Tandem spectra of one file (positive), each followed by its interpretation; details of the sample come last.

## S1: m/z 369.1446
69.070/0.020
96.044/0.039
109.101/0.023
130.065/0.021
146.060/0.024
159.092/0.090 C10H11N2+
180.102/0.085 C10H14NO2+
181.083/0.022
181.106/0.023
188.071/0.254 C11H10NO2+
192.081/0.612 C14H10N+
193.085/0.087
194.097/0.306 C14H12N+
195.100/0.042
205.097/0.069 C11H13N2O2+
213.234/0.021
220.076/0.324 C15H10NO+
221.079/0.068
237.102/1.000 C15H13N2O+
238.106/0.110
272.047/0.021
279.112/0.025
303.112/0.044 C19H15N2O2+
303.789/0.022
333.123/0.051 C20H17N2O3+
Result: Ion C20H21N2O5+, likely [M+H]+ of C20H20N2O5; structure open. Confidence 0.90. RT = 197 s

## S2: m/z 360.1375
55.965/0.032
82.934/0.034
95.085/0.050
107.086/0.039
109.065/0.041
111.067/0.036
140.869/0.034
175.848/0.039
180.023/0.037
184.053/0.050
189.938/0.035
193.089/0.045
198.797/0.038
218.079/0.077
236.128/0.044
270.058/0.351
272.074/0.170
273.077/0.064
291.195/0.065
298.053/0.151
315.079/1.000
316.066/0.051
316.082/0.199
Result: Mass differences fit C2H7N to 315.079. Tentative formulas, best first: C18H22N3O3S+, score 0.51. Top candidate: [M+H]+ of C18H21N3O3S. Under C18H22N3O3S+: fragment formulas: 315.079 C16H15N2O3S+, 272.074 C15H14NO2S+, 270.058 C15H12NO2S+, 236.128 C13H18NO3+, 193.089 C8H17O3S+, 184.053 C7H10N3OS+, 109.065 C7H9O+, 95.085 C7H11+. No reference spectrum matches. RT = 200 s

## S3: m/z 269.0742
51.025/0.026
63.007/0.030
97.065/0.041
99.044/0.031
101.078/0.038
111.080/0.042
113.060/0.045
135.081/0.040
154.061/0.038
180.081/0.123 C13H10N+
192.081/1.000 C14H10N+
193.090/0.385
194.093/0.064
214.196/0.035
224.070/0.053
226.068/0.475 C14H12NS+
227.071/0.073
253.143/0.041
269.074/0.195 C15H13N2OS+ precursor
Result: Ion C15H13N2OS+, likely [M+H]+ of C15H12N2OS; structure open. Confidence 0.79. RT = 211 s

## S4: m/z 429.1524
63.009/0.024
90.977/0.227
91.888/0.031
99.092/0.046 C5H11N2+
123.026/0.056 C7H7S+
124.107/0.027
139.866/0.028
150.037/0.279 C8H8NS+
151.041/0.039
158.964/0.110
159.068/0.029
193.080/0.124 C10H13N2S+
194.037/1.000 C10H9ClNO+
195.040/0.122
196.034/0.233 C13H8S+•
219.096/0.030
226.951/0.160
263.094/0.065 C14H16ClN2O+
266.746/0.030
280.121/0.550 C14H19ClN3O+
281.124/0.068
282.118/0.096
304.023/0.028
332.127/0.026
386.139/0.030
429.151/0.526 C22H26ClN4OS+ precursor
Result: [M+H]+ of C22H25ClN4OS; a weak lead is CSc1ccccc1C(=N)N1CCN(CCc2cc3c(cc2Cl)NC(=O)C3)CC1 or something close to it. Class: Indoles and derivatives. Confidence 0.52. RT = 212 s.
Candidates for C22H25ClN4OS [M+H]+, with the chance of each: CSc1ccccc1C(=N)N1CCN(CCc2cc3c(cc2Cl)NC(=O)C3)CC1: 35%; none of these: 65%

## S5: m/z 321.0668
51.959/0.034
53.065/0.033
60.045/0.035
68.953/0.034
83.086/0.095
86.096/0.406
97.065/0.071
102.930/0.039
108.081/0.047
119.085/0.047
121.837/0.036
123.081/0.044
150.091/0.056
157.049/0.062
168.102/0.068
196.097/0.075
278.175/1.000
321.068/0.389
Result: Fragments with one fitting formula: 150.091 C9H12NO+, 97.065 C6H9O+, 86.096 C5H12N+, 83.086 C6H11+. Often a marker: 86.096 (leucine or isoleucine immonium); isomers are possible. Formula: undetermined. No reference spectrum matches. RT = 217 s

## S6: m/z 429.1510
58.066/0.071 C3H8N+
64.953/0.031
90.977/0.461
95.085/0.037
107.049/0.069 C7H7O+
119.086/0.057 C9H11+
121.101/0.042 C9H13+
140.107/0.044 C8H14NO+
140.908/0.033
143.180/0.036
149.097/0.056 C10H13O+
150.037/0.307 C8H8NS+
151.191/0.040
156.028/0.038
158.964/0.274
193.080/0.145 C10H13N2S+
194.037/1.000 C10H9ClNO+
195.041/0.120
196.034/0.149 C13H8S+•
204.858/0.052
210.072/0.038
217.049/0.049
226.952/0.199
241.085/0.081 C10H14ClN4O+
271.055/0.038
280.121/0.396 C14H19ClN3O+
281.124/0.067
429.151/0.261 C22H26ClN4OS+ precursor
Result: [M+H]+ of C22H25ClN4OS; a weak lead is CSc1ccccc1C(=N)N1CCN(CCc2cc3c(cc2Cl)NC(=O)C3)CC1 or something close to it. Class: Indoles and derivatives. Confidence 0.52. RT = 233 s.
Candidates for C22H25ClN4OS [M+H]+, with the chance of each: CSc1ccccc1C(=N)N1CCN(CCc2cc3c(cc2Cl)NC(=O)C3)CC1: 35%; none of these: 65%

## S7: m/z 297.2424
55.055/0.066 C4H7+
57.070/0.088 C4H9+
67.054/0.134 C5H7+
69.070/0.111 C5H9+
72.045/0.072
73.065/0.060 C4H9O+
81.070/0.205 C6H9+
83.086/0.065 C6H11+
85.101/0.452 C6H13+
86.105/0.061
89.060/1.000
90.063/0.058
95.086/0.185 C7H11+
99.080/0.054 C6H11O+
109.101/0.103 C8H13+
113.096/0.077 C7H13O+
123.117/0.099 C9H15+
133.086/0.349
133.101/0.070 C10H13+
134.090/0.056
151.096/0.048
173.154/0.065 C10H21O2+
195.123/0.208
232.928/0.066
279.216/0.268
279.232/0.133 C18H31O2+
280.220/0.115
280.235/0.049
Result: Ion C18H33O3+, likely [M+H]+ of C18H32O3; structure open. Confidence 0.85. RT = 237 s

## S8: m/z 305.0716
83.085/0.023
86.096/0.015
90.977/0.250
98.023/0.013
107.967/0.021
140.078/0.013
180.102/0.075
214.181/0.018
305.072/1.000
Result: Ion formula C16H14N2NaOS+; adduct and structure open. This ion alone may not settle the call. RT = 247 s

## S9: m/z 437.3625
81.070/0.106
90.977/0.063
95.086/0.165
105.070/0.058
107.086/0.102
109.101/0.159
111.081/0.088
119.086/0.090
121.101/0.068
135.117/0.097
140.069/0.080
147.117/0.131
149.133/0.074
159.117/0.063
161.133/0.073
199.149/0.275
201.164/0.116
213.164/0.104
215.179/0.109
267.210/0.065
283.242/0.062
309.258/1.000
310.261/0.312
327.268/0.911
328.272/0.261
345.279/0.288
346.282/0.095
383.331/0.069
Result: Ion C27H49O4+, likely [M+H]+ of C27H48O4; structure open. Some main peaks are unassigned, so the spectrum may be mixed. RT = 307 s

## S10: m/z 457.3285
57.070/0.079 C4H9+
69.070/0.055 C5H9+
71.086/0.169 C5H11+
77.039/0.044 C6H5+
83.086/0.054 C6H11+
85.101/0.119 C6H13+
89.060/0.420
91.888/0.059
93.070/0.070 C7H9+
95.086/0.058 C7H11+
109.101/0.098 C8H13+
115.037/0.065 C3H8NaO3+
121.065/0.411 C8H9O+
133.086/0.230
149.132/0.069 C11H17+
165.091/1.000 C10H13O2+
171.920/0.044
173.953/0.056
183.212/0.057
203.087/0.057
209.117/0.085 C12H17O3+
247.206/0.077 C17H27O+
291.231/0.053
315.180/0.235
321.276/0.092 C19H38NaO2+
457.328/0.752 C27H46NaO4+ precursor
Result: Ion C27H46NaO4+, likely [M+Na]+ of C27H46O4; structure open. Class: Steroids and steroid derivatives. This ion alone may not settle the call. Confidence 0.79. RT = 357 s

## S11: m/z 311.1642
55.055/0.062 C4H7+
57.070/0.095 C4H9+
69.070/0.177 C5H9+
81.070/0.077 C6H9+
83.086/0.117 C6H11+
85.101/0.060 C6H13+
90.977/0.300
95.085/0.112 C7H11+
97.101/0.097 C7H13+
105.033/0.057 C7H5O+
106.951/0.067
107.967/0.128
109.101/0.109 C8H13+
121.133/0.056
123.042/0.071
135.044/0.806 C8H7O2+
135.117/0.084 C10H15+
136.048/0.086
161.096/1.000 C11H13O+
162.099/0.145
174.939/0.059
175.034/0.108
177.055/0.159 C10H9O3+
181.084/0.061
184.889/0.238
227.070/0.052 C14H11O3+
255.101/0.094 C16H15O3+
311.164/0.936 C20H23O3+ precursor
Result: [M+H]+ of C20H22O3; a weak lead is Avobenzone, COc1ccc(C(=O)CC(=O)c2ccc(C(C)(C)C)cc2)cc1 or something close to it. The call may need more than this one scan. Confidence 0.59. RT = 392 s.
Candidates for C20H22O3 [M+H]+, with the chance of each: Avobenzone, COc1ccc(C(=O)CC(=O)c2ccc(C(C)(C)C)cc2)cc1: 13%; none of these: 87%

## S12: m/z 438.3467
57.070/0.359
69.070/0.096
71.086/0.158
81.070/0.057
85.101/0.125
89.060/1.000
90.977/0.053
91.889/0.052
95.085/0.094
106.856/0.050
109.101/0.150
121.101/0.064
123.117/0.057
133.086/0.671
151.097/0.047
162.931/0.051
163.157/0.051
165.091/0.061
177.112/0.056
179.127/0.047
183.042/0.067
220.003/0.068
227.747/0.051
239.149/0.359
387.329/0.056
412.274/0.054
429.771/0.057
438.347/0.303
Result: Fragments with one fitting formula: 165.091 C10H13O2+, 133.086 C6H13O3+, 123.117 C9H15+, 121.101 C9H13+, 109.101 C8H13+, 95.085 C7H11+, 89.060 C4H9O2+, 85.101 C6H13+, 81.070 C6H9+, 71.086 C5H11+, 69.070 C5H9+, 57.070 C4H9+. Often a marker: 133.086 (polyethylene glycol unit), 89.060 (polyethylene glycol unit); isomers are possible. Formula: undetermined. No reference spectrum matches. RT = 400 s

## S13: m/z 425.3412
57.070/0.040 C4H9+
67.055/0.035
69.070/0.162 C5H9+
79.054/0.034
81.070/0.177 C6H9+
83.086/0.044 C6H11+
89.060/0.068
91.889/0.055
93.070/0.044 C7H9+
95.086/0.147 C7H11+
97.065/0.031
97.101/0.062 C7H13+
105.070/0.043 C8H9+
107.086/0.072 C8H11+
109.101/0.170 C8H13+
121.101/0.059 C9H13+
123.081/0.052 C8H11O+
123.117/0.066 C9H15+
135.117/0.061 C10H15+
137.096/0.048 C9H13O+
137.132/0.031
149.023/0.054
149.096/0.034
161.132/0.031
165.091/1.000 C10H13O2+
166.094/0.088
203.107/0.031
205.123/0.049 C13H17O2+
Result: Tentatively alpha-Tocotrienol, CC(C)=CCCC(C)=CCCC(C)=CCCC1(C)CCc2c(C)c(O)c(C)c(C)c2O1 (C29H44O2, [M+H]+). Class: Prenol lipids. Confidence 0.64. RT = 400 s.
Candidates for C29H44O2 [M+H]+, with the chance of each: alpha-Tocotrienol, CC(C)=CCCC(C)=CCCC(C)=CCCC1(C)CCc2c(C)c(O)c(C)c(C)c2O1: 64%; C=CC(=C(C)CCC=C(C)CCCC(C)C)C1(C)CCc2c(C)c(O)c(C)c(C)c2O1: 3%; none of these: 33%

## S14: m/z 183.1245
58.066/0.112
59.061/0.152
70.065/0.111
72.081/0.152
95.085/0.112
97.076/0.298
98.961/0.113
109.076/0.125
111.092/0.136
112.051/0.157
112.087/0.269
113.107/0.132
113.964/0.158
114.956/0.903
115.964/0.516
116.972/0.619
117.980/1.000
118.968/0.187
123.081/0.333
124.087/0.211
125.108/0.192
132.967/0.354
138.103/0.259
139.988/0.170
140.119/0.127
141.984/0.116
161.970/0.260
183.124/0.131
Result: Ion formula probably C8H15N4O+. This ion alone may not settle the call. Some main peaks are unassigned, so the spectrum may be mixed. RT = 450 s

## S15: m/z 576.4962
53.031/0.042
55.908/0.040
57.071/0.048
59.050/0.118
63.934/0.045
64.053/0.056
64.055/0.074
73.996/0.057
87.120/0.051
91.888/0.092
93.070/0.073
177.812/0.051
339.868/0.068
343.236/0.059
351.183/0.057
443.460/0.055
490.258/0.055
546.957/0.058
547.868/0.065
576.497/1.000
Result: Ion formula C34H67NNaO4+; adduct and structure open. This ion alone may not settle the call. RT = 460 s

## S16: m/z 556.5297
57.070/0.102 C4H9+
60.045/0.482 C2H6NO+
67.055/0.134 C5H7+
69.070/0.131 C5H9+
70.065/0.092 C4H8N+
71.086/0.071 C5H11+
81.070/0.313 C6H9+
83.086/0.165 C6H11+
91.889/0.108
95.085/0.260 C7H11+
97.101/0.180 C7H13+
109.101/0.170 C8H13+
123.117/0.096 C9H15+
160.076/1.000
161.079/0.196
252.269/0.268 C17H34N+
253.272/0.123
254.248/0.080 C16H32NO+
264.269/0.510 C18H34N+
265.272/0.483
266.285/0.290 C18H36N+
270.279/0.309 C17H36NO+
282.278/0.124 C18H36NO+
284.295/0.368 C18H38NO+
285.297/0.083
520.509/0.160 C34H66NO2+
538.521/0.422 C34H68NO3+
539.525/0.214
Result: Ion formula C34H70NO4+; adduct and structure open. Confidence 0.98. RT = 461 s

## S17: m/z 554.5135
56.050/0.027
57.070/0.029
60.045/0.076 C2H6NO+
67.055/0.039
69.070/0.024
81.070/0.041 C6H9+
82.065/0.036
83.086/0.030
95.085/0.073 C7H11+
97.101/0.042 C7H13+
109.102/0.023
121.102/0.049 C9H13+
135.117/0.025
159.068/0.036
160.076/0.414
177.103/0.050
252.268/0.213 C17H34N+
253.272/0.053
264.268/1.000 C18H34N+
265.272/0.177
266.285/0.034
270.279/0.024
282.279/0.067 C18H36NO+
284.295/0.056 C18H38NO+
506.493/0.021
518.495/0.035
520.508/0.028
538.520/0.073
Result: Likely the lipid Cer 34:1;O3 (C34H67NO4, [M+H]+). Confidence 0.84. RT = 461 s

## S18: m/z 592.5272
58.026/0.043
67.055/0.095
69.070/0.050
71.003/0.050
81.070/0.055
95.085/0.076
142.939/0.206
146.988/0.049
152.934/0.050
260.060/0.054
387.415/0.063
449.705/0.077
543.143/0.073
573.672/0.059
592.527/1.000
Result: Ion formula C35H71NNaO4+; adduct and structure open. This ion alone may not settle the call. RT = 467 s

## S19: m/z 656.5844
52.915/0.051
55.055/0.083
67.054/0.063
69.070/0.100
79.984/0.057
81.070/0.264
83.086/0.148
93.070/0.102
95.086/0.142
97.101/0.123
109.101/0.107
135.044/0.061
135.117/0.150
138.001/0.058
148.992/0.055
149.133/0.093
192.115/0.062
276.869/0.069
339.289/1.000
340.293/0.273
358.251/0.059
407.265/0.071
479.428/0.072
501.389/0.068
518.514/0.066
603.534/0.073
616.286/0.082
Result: Fragments with one fitting formula: 149.133 C11H17+, 135.117 C10H15+, 109.101 C8H13+, 97.101 C7H13+, 95.086 C7H11+, 93.070 C7H9+, 83.086 C6H11+, 81.070 C6H9+, 69.070 C5H9+, 67.054 C5H7+, 55.055 C4H7+. Formula: undetermined. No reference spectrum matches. RT = 480 s

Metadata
Sample origin: Homo sapiens
Acquired on: Q Exactive
Study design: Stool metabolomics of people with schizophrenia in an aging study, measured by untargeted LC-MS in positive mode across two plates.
Clinical group: schizophrenia
Material: stool
Method: positive mode, Q Exactive
Study: Schizophrenia and aging study
